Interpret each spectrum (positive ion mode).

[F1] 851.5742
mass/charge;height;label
283.2633;8;C18H35O2+
284.2661;10;
519.2643;6;C21H43O14+
851.5699;999;C42H84NaO15+ precursor
Ion formula probably C42H84NaO15+. Another ion of the same compound would help confirm this. RT 502 s.

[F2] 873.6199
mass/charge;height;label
88.9955;48;
115.0826;48;
133.0871;96;C6H13O3+
177.1123;134;C8H17O4+
274.8618;43;
283.2641;999;C18H35O2+
284.2656;170;
328.2617;50;
328.3078;60;
679.4519;40;
Tentatively CCCCCCCCCCCCCCCC(=O)OCCOCCOCCOCCOCCOCCOCCOCCOCCOCCOCCOCCOCCOCCO or a related isomer (C44H88O16, [M+H]+). RT 501 s.
Candidates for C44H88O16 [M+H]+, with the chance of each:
- CCCCCCCCCCCCCCCC(=O)OCCOCCOCCOCCOCCOCCOCCOCCOCCOCCOCCOCCOCCOCCO (0.59)
- none of these (0.41)

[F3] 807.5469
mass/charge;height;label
283.2636;15;C18H35O2+
284.2643;7;
807.5430;999;C40H80NaO14+ precursor
Tentatively CCCCCCCCCCCCCCCC(=O)OCCOCCOCCOCCOCCOCCOCCOCCOCCOCCOCCOCCO or a related isomer (C40H80O14, [M+Na]+). Another ion of the same compound would help confirm this. RT 505 s.

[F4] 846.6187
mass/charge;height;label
89.0585;56;C4H9O2+
133.0853;159;C6H13O3+
134.0843;39;
177.1117;57;C8H17O4+
281.2436;51;
283.2624;999;C18H35O2+
284.2667;306;
285.2648;50;
327.2952;49;
398.8881;39;
415.2671;45;
503.3791;42;
677.0195;40;
[M+NH4]+ of C42H84O15; probably CCCCCCCCCCCCCCCC(=O)OCCOCCOCCOCCOCCOCCOCCOCCOCCOCCOCCOCCOCCO or a near isomer. Class: Fatty Acyls. RT 503 s.
Candidates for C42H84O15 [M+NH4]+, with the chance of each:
- CCCCCCCCCCCCCCCC(=O)OCCOCCOCCOCCOCCOCCOCCOCCOCCOCCOCCOCCOCCO (0.72)
- none of these (0.28)

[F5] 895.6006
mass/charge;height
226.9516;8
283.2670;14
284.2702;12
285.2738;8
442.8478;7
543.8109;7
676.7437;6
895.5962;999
Ion formula probably C44H88NaO16+. A better scan would help confirm this. RT 501 s.

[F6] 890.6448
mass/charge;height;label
133.0830;81;
177.1081;89;
269.1380;46;C14H21O5+
283.2614;999;C18H35O2+
284.2629;162;
415.3436;87;C24H47O5+
438.8741;58;
442.8077;43;
644.0592;48;
Tentatively CCCCCCCCCCCCCCCC(=O)OCCOCCOCCOCCOCCOCCOCCOCCOCCOCCOCCOCCOCCOCCO or a related isomer (C44H88O16, [M+NH4]+). A better scan would help confirm this. RT 500 s.
Candidates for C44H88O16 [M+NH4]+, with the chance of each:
- CCCCCCCCCCCCCCCC(=O)OCCOCCOCCOCCOCCOCCOCCOCCOCCOCCOCCOCCOCCOCCO (0.69)
- none of these (0.31)

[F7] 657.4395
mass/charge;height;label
107.0426;66;
163.1136;115;C11H15O+
219.0974;44;
219.1747;224;C15H23O+
242.9425;42;
260.1685;40;
267.1233;999;C14H19O5+
268.1304;166;
285.1342;59;C14H21O6+
323.1835;720;C18H27O5+
324.1900;138;
353.1574;53;
379.2556;48;
415.1767;263;C23H27O7+
417.1876;43;C23H29O7+
433.1872;58;C23H29O8+
471.2407;228;C27H35O7+
472.2352;69;
489.2761;42;
527.3034;101;C31H43O7+
Tentatively CC(C)(C)c1cc(CCC(=O)OCC(CO)(CO)COC(=O)CCc2cc(C(C)(C)C)c(O)c(C(C)(C)C)c2)cc(C(C)(C)C)c1O (C39H60O8, [M+H]+). Class: Benzene and substituted derivatives. RT 501 s.
Candidates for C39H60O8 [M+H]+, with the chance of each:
- CC(C)(C)c1cc(CCC(=O)OCC(CO)(CO)COC(=O)CCc2cc(C(C)(C)C)c(O)c(C(C)(C)C)c2)cc(C(C)(C)C)c1O (0.63)
- CC(C)(C)c1cc(CCC(=O)OCC(C)(COC(=O)CCc2cc(C(C)(C)C)c(O)c(C(C)(C)C)c2)C(O)O)cc(C(C)(C)C)c1O (0.07)
- none of these (0.30)

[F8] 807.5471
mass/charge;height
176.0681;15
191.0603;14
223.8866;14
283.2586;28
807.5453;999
Composition C40H80NaO14+; not identified further. Another ion of the same compound would help confirm this. RT 504 s.

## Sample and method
Instrument: maXis
Run details: treatment: Glycocholic acid; setting: bioreactor; time: 1 h
Data set: Bile Acid Bioreactor Samples
Repository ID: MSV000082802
